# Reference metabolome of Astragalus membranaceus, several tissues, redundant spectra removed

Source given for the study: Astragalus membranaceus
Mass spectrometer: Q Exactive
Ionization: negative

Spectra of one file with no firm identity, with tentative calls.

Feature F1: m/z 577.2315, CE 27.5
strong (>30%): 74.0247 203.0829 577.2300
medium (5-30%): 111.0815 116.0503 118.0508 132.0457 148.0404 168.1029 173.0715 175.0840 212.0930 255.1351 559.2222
Neutral losses: H2O to 559.2222. By mass alone: 118.0508 C4H8NO3-, 116.0503 C8H6N-, 111.0815 C7H11O-, 74.0247 C2H4NO2-. Often a marker: 74.0247 (glycinate); isomers are possible.

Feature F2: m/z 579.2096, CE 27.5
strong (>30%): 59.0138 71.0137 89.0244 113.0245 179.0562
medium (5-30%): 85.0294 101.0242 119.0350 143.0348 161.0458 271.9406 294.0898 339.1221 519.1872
Best ion formula, uncertain: C28H35O13-. Confidence 0.81.
Annotated peaks: 59.0138 C2H3O2- | 71.0137 C3H3O2- | 85.0294 C4H5O2- | 89.0244 C3H5O3- | 101.0242 C4H5O3- | 113.0245 C5H5O3- | 119.0350 C4H7O4- | 143.0348 C6H7O4- | 161.0458 C6H9O5- | 179.0562 C6H11O6- | 519.1872 C26H31O11- (loss of C2H4O2)

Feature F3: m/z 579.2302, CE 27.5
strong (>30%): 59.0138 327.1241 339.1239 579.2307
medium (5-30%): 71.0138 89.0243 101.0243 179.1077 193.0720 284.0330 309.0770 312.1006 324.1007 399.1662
Neutral losses: C6H12O6 to 399.1662. By mass alone: 101.0243 C4H5O3-, 89.0243 C3H5O3-, 71.0138 C3H3O2-, 59.0138 C2H3O2-. Ranked ion formulas (unconfirmed): C26H35N4O11- (100% of fragment height).

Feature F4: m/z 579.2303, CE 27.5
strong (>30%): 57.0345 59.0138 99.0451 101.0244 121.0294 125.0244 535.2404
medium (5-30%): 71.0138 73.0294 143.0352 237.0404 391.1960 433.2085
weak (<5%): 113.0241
Best ion formula, uncertain: C25H39O15-. Confidence 0.64.
Annotated peaks: 57.0345 C3H5O- | 59.0138 C2H3O2- | 71.0138 C3H3O2- | 73.0294 C3H5O2- | 99.0451 C5H7O2- | 101.0244 C4H5O3- | 113.0241 C5H5O3- | 121.0294 C7H5O2- | 125.0244 C6H5O3- | 143.0352 C6H7O4- | 237.0404 C11H9O6- | 433.2085 C20H33O10- | 535.2404 C24H39O13- (loss of CO2)

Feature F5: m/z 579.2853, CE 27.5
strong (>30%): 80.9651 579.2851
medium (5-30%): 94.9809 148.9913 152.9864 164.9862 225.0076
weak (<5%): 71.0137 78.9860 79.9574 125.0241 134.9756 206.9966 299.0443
Probably SQMG 18:2, C27H48O11S, as [M-H]-. Confidence 0.85.
Annotated peaks: 71.0137 C3H3O2- | 78.9860 CH3O2S- | 80.9651 HO3S- | 94.9809 CH3O3S- | 125.0241 C6H5O3- | 134.9756 C3H3O4S- | 148.9913 C4H5O4S- | 152.9864 C3H5O5S- | 164.9862 C4H5O5S- | 206.9966 C6H7O6S- | 225.0076 C6H9O7S- | 299.0443 C9H15O9S- | 579.2851 C27H47O11S- precursor

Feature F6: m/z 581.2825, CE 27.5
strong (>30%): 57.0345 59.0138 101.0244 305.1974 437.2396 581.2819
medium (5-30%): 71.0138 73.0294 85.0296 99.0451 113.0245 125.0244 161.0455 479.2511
Ion C26H45O14-, likely [M-H]- of C26H46O14; structure open. Confidence 0.75.
Annotated peaks: 57.0345 C3H5O- | 59.0138 C2H3O2- | 71.0138 C3H3O2- | 73.0294 C3H5O2- | 85.0296 C4H5O2- | 99.0451 C5H7O2- | 101.0244 C4H5O3- | 113.0245 C5H5O3- | 125.0244 C6H5O3- | 161.0455 C6H9O5- | 305.1974 C15H29O6- | 437.2396 C20H37O10- | 479.2511 C22H39O11- | 581.2819 C26H45O14- precursor

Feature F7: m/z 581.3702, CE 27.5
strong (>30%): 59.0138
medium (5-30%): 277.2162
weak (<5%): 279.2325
Best ion formula, uncertain: C32H53O9-. Confidence 0.66.
Annotated peaks: 59.0138 C2H3O2-

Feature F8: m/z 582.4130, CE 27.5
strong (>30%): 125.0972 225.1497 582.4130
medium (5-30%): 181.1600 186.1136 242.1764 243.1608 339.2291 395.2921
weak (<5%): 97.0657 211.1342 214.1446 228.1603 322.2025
Ranked ion formulas (unconfirmed): C31H56N3O7- (97% of fragment height). Assuming C31H56N3O7-: assigned ions: 395.2921 C22H39N2O4-, 339.2291 C18H31N2O4-, 322.2025 C18H28NO4-, 243.1608 C13H23O4-, 242.1764 C13H24NO3-, 228.1603 C12H22NO3-, 225.1497 C13H21O3-, 214.1446 C11H20NO3-, 211.1342 C12H19O3-, 186.1136 C9H16NO3-, 181.1600 C12H21O-, 125.0972 C8H13O-, 97.0657 C6H9O-.

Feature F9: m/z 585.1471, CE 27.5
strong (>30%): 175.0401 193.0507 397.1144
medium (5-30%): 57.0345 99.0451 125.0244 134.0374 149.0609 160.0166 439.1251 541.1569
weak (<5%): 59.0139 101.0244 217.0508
Best ion formula, uncertain: C25H29O16-. Confidence 0.51.
Annotated peaks: 57.0345 C3H5O- | 59.0139 C2H3O2- | 99.0451 C5H7O2- | 125.0244 C6H5O3- | 134.0374 C8H6O2-• | 149.0609 C9H9O2- | 175.0401 C10H7O3- | 193.0507 C10H9O4- | 397.1144 C18H21O10- | 439.1251 C20H23O11- | 541.1569 C24H29O14- (loss of CO2)

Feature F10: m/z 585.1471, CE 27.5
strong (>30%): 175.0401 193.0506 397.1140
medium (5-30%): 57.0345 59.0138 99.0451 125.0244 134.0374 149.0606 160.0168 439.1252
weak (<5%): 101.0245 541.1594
Best ion formula, uncertain: C25H29O16-. Confidence 0.51.
Annotated peaks: 57.0345 C3H5O- | 59.0138 C2H3O2- | 99.0451 C5H7O2- | 125.0244 C6H5O3- | 134.0374 C8H6O2-• | 149.0606 C9H9O2- | 175.0401 C10H7O3- | 193.0506 C10H9O4- | 397.1140 C18H21O10- | 439.1252 C20H23O11-

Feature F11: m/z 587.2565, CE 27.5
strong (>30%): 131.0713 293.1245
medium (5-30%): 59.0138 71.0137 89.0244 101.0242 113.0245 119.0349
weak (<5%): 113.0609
Possibly a dimer of the ion at 293.1245. Ranked ion formulas (unconfirmed): C24H43O16- (100% of fragment height); C25H39N4O12- (100% of fragment height). Assuming C24H43O16-: main product ions: 293.1245 C12H21O8-, 131.0713 C6H11O3-, 119.0349 C4H7O4-, 113.0609 C6H9O2-, 113.0245 C5H5O3-, 101.0242 C4H5O3-, 89.0244 C3H5O3-, 71.0137 C3H3O2-, 59.0138 C2H3O2-.

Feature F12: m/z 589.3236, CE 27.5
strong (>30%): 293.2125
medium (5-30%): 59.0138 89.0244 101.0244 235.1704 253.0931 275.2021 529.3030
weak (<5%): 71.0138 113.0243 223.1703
A weak lead: MGMG 19:3;O, C28H48O10, [M+HCOO]-. Confidence 0.53.
Annotated peaks: 59.0138 C2H3O2- | 89.0244 C3H5O3- | 101.0244 C4H5O3- | 235.1704 C15H23O2- | 253.0931 C9H17O8- | 275.2021 C18H27O2- | 293.2125 C18H29O3- | 529.3030 C27H45O10- (loss of C2H4O2)

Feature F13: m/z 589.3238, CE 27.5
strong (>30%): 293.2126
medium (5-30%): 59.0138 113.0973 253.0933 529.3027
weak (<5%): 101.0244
A weak lead: MGMG 18:3;O, C27H46O10, [M+CH3COO]-. Confidence 0.50.
Annotated peaks: 59.0138 C2H3O2- | 113.0973 C7H13O- | 253.0933 C9H17O8- | 293.2126 C18H29O3- | 529.3027 C27H45O10- (loss of C2H4O2)

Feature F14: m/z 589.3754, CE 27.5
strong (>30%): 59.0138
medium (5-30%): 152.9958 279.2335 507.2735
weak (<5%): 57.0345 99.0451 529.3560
Best ion formula, uncertain: C34H53O8-. Confidence 0.84.
Annotated peaks: 59.0138 C2H3O2- | 279.2335 C18H31O2-

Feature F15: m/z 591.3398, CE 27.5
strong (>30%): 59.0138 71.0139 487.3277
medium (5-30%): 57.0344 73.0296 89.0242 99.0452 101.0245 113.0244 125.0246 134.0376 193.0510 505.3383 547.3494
Ion C29H51O12-, likely [M-H]- of C29H52O12; structure open. Confidence 0.86.
Annotated peaks: 57.0344 C3H5O- | 59.0138 C2H3O2- | 71.0139 C3H3O2- | 73.0296 C3H5O2- | 89.0242 C3H5O3- | 99.0452 C5H7O2- | 101.0245 C4H5O3- | 113.0244 C5H5O3- | 125.0246 C6H5O3- | 134.0376 C8H6O2-• | 193.0510 C10H9O4- | 487.3277 C26H47O8- | 505.3383 C26H49O9- (loss of C3H2O3) | 547.3494 C28H51O10- (loss of CO2)
